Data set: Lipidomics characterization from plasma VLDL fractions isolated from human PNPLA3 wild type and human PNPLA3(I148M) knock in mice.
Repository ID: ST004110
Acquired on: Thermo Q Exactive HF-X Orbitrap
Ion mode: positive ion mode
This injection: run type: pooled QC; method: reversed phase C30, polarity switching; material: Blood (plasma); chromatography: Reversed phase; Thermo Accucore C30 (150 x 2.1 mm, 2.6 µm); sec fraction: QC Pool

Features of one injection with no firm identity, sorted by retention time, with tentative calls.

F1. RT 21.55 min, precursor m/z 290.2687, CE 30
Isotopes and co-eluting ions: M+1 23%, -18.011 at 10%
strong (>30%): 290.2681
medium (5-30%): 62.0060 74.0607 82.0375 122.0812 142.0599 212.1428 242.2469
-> Ion C16H36NO3+, likely [M+H]+ of C16H35NO3; structure open.

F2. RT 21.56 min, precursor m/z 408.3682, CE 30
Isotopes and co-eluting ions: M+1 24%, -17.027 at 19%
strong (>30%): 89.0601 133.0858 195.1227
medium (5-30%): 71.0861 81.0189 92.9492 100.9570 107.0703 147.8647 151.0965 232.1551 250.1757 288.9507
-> Tentatively 2-[2-[2-(2-tetradecoxyethoxy)ethoxy]ethoxy]ethanol, CCCCCCCCCCCCCCOCCOCCOCCOCCO or a related isomer (C22H46O5, [M+NH4]+). Class: Organooxygen compounds. (p = 0.51).
Structure candidates for C22H46O5 [M+NH4]+, most likely first: 2-[2-[2-(2-tetradecoxyethoxy)ethoxy]ethoxy]ethanol, CCCCCCCCCCCCCCOCCOCCOCCOCCO (37%); other (63%)

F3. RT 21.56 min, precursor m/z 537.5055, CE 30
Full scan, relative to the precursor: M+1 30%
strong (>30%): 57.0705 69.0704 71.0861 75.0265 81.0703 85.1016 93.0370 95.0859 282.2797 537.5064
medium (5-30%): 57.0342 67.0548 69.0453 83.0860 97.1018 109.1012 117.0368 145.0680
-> Small ions: 85.1016 C6H13+, 81.0703 C6H9+, 71.0861 C5H11+. No formula scored well. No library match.

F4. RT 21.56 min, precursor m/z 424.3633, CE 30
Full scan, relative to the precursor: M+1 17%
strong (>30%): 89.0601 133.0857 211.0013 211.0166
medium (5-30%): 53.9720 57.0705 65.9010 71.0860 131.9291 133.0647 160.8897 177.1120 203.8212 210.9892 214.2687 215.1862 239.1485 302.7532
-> The ion is C22H50NO6+. A better scan would help confirm this.

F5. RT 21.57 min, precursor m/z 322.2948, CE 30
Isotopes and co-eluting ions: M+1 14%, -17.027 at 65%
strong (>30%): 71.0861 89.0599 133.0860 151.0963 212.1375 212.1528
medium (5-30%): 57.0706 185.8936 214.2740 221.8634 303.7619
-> Tentatively 2-[2-(2-undecoxyethoxy)ethoxy]ethanol, CCCCCCCCCCCOCCOCCOCCO or a related isomer (C17H36O4, [M+NH4]+). (p = 0.53).
Structure candidates for C17H36O4 [M+NH4]+, most likely first: 2-[2-(2-undecoxyethoxy)ethoxy]ethanol, CCCCCCCCCCCOCCOCCOCCO (53%); other (47%)

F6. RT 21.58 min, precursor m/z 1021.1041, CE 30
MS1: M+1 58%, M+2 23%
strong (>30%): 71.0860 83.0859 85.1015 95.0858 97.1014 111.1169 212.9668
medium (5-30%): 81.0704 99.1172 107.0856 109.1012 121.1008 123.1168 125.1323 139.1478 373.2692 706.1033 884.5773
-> Small ions: 111.1169 C8H15+, 97.1014 C7H13+, 71.0860 C5H11+. No formula scored well. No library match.

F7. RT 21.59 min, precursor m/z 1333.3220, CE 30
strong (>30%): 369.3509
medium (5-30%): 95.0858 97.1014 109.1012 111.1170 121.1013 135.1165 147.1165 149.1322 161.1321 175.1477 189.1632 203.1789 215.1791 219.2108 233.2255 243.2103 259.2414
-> Small ions: 149.1322 C11H17+, 147.1165 C11H15+, 135.1165 C10H15+. No formula scored well. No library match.

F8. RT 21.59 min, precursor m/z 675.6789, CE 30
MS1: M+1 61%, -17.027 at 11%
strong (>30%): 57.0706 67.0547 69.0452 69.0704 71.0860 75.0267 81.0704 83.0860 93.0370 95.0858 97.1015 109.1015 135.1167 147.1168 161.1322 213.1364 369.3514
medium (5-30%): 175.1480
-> Small ions: 147.1168 C11H15+, 109.1015 C8H13+, 95.0858 C7H11+. No formula scored well. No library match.

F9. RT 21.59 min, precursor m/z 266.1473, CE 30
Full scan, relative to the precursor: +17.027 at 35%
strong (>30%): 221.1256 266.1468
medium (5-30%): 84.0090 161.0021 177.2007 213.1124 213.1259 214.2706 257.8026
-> Neutral losses: CH3NO to 221.1256. Ion formula probably C11H21N3NaO3+. A better scan would help confirm this. (p = 0.82).
Structure candidates for C11H21N3O3 [M+Na]+, most likely first: N6-Prolyl-Lysine, NC(CCCCNC(=O)C1CCCN1)C(=O)O (11%); other (89%)

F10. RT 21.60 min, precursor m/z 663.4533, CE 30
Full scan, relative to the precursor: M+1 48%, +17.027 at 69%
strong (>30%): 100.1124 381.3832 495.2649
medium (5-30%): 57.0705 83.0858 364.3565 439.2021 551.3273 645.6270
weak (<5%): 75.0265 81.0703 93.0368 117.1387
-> Ion C42H64O4P+, likely [M+H]+ of C42H63O4P; structure open.

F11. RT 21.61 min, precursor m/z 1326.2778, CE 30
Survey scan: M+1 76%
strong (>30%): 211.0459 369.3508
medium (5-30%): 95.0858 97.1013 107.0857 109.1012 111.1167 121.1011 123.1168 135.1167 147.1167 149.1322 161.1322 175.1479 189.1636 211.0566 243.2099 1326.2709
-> Small ions: 161.1322 C12H17+, 147.1167 C11H15+, 95.0858 C7H11+. No formula scored well. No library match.

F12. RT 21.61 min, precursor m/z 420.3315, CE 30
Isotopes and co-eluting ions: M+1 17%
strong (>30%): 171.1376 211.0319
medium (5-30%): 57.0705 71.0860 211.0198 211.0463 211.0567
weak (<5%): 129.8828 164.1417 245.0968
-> [M+NH4]+ of C22H42O6; probably Triethylene glycol bis(2-ethylhexanoate), CCCCC(CC)C(=O)OCCOCCOCCOC(=O)C(CC)CCCC or a near isomer. (p = 0.73).
Structure candidates for C22H42O6 [M+NH4]+, most likely first: Triethylene glycol bis(2-ethylhexanoate), CCCCC(CC)C(=O)OCCOCCOCCOC(=O)C(CC)CCCC (25%); 2-[2-(2-octanoyloxyethoxy)ethoxy]ethyl octanoate, CCCCCCCC(=O)OCCOCCOCCOC(=O)CCCCCCC (3%); CCCC(CCC)C(=O)OCCOCCOCCOC(=O)C(CCC)CCC (in silico) (3%); other (69%)

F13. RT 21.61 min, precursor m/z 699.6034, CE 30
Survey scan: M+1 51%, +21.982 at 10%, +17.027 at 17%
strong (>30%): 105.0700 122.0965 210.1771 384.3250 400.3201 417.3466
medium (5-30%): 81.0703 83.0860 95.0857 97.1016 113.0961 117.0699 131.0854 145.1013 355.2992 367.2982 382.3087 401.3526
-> Ion formula probably C44H79N2O4+. (p = 0.64).
Structure candidates for C44H78N2O4 [M+H]+, most likely first: CCCCCCC(O)CC=CCCCCCCCC(=O)NCc1cccc(CNC(=O)CCCCCCCCCCC(O)CCCCCC)c1 (in silico) (15%); other (85%)

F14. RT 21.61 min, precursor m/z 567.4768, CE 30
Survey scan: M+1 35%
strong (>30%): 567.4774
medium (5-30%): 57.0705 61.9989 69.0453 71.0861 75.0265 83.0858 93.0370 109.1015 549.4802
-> Small ions: 83.0858 C6H11+, 71.0861 C5H11+, 69.0453 C3H5N2+. No formula scored well. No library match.

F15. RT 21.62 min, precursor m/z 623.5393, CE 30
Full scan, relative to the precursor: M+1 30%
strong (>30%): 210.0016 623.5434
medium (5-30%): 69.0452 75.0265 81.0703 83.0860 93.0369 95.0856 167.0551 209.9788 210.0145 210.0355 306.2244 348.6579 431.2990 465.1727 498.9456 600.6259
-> Small ions: 83.0860 C6H11+, 81.0703 C6H9+, 69.0452 C3H5N2+. No formula scored well. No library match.

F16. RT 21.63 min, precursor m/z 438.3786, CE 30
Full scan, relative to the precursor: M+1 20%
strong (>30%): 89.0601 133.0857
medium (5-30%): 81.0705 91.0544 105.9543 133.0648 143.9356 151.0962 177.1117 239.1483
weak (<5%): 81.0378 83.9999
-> Ion C23H52NO6+, likely [M+NH4]+ of C23H48O6; structure open. (p = 0.87).
Structure candidates for C23H48O6 [M+NH4]+, most likely first: 2-[2-[2-[2-(2-tridecoxyethoxy)ethoxy]ethoxy]ethoxy]ethanol, CCCCCCCCCCCCCOCCOCCOCCOCCOCCO (13%); CCCCCCCCCCCC(C)OCCOCCOCCOCCOCCO (in silico) (8%); CCCCCCCC(CCCCC)OCCOCCOCCOCCOCCO (3%); other (76%)

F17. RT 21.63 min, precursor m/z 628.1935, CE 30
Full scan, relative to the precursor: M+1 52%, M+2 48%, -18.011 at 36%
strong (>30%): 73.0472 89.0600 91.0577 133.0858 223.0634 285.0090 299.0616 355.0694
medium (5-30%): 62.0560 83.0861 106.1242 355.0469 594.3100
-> Likely siloxane background ion. (p = 0.95)

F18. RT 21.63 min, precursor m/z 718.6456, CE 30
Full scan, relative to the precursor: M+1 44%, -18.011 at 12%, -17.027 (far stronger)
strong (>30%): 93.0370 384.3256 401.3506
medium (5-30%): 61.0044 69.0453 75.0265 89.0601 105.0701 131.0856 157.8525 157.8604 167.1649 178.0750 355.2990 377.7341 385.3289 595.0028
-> Small ions: 131.0856 C10H11+, 105.0701 C8H9+, 89.0601 C4H9O2+. No formula scored well. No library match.

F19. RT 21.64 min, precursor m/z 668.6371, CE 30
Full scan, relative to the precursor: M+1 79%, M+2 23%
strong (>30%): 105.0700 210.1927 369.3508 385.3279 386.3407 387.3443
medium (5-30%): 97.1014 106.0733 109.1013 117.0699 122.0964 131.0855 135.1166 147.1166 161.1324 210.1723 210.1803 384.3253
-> Small ions: 122.0964 C8H12N+, 117.0699 C9H9+, 105.0700 C8H9+. No formula scored well. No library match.

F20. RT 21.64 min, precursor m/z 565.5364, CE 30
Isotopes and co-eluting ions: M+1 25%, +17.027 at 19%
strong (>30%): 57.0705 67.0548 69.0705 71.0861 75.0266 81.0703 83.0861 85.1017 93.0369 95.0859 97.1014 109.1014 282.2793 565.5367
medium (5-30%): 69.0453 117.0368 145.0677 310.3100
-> Small ions: 95.0859 C7H11+, 85.1017 C6H13+, 71.0861 C5H11+. Candidate ion formulas, none certain: C37H73OS+ (score 0.20, explains 65%). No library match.

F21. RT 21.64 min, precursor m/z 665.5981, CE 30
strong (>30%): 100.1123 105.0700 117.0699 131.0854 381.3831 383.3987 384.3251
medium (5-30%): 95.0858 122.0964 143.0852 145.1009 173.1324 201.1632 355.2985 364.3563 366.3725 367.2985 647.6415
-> Small ions: 131.0854 C10H11+, 105.0700 C8H9+, 100.1123 C6H14N+. No formula scored well. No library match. The spectrum may be mixed.

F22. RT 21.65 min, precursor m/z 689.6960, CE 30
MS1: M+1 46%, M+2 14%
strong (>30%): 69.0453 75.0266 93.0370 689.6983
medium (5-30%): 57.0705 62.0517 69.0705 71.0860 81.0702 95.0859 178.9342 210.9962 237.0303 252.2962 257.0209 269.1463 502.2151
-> Small ions: 95.0859 C7H11+, 81.0702 C6H9+, 69.0453 C3H5N2+. No formula scored well. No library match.

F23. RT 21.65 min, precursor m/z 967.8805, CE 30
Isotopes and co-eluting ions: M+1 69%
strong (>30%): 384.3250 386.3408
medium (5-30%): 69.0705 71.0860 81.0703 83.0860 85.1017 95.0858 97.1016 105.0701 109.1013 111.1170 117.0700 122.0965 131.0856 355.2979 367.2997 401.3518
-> Small ions: 105.0701 C8H9+, 97.1016 C7H13+, 95.0858 C7H11+. No formula scored well. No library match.

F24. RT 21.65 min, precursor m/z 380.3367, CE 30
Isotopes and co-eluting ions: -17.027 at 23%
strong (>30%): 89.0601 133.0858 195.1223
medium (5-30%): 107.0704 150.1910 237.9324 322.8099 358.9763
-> [M+NH4]+ of C20H42O5; probably 3,6,9,12-Tetraoxatetracosan-1-ol, CCCCCCCCCCCCOCCOCCOCCOCCO or a near isomer. (p = 0.80).
Structure candidates for C20H42O5 [M+NH4]+, most likely first: 3,6,9,12-Tetraoxatetracosan-1-ol, CCCCCCCCCCCCOCCOCCOCCOCCO (33%); 2-[2-[2-(2-dodecan-2-yloxyethoxy)ethoxy]ethoxy]ethanol, CCCCCCCCCCC(C)OCCOCCOCCOCCO (9%); 2-[2-[2-(2-dodecan-3-yloxyethoxy)ethoxy]ethoxy]ethanol, CCCCCCCCCC(CC)OCCOCCOCCOCCO (6%); other (52%)

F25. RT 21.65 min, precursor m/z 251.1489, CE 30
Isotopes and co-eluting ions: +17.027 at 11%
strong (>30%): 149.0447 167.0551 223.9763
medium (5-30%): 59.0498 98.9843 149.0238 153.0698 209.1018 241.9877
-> Likely siloxane background ion. (p = 0.95)
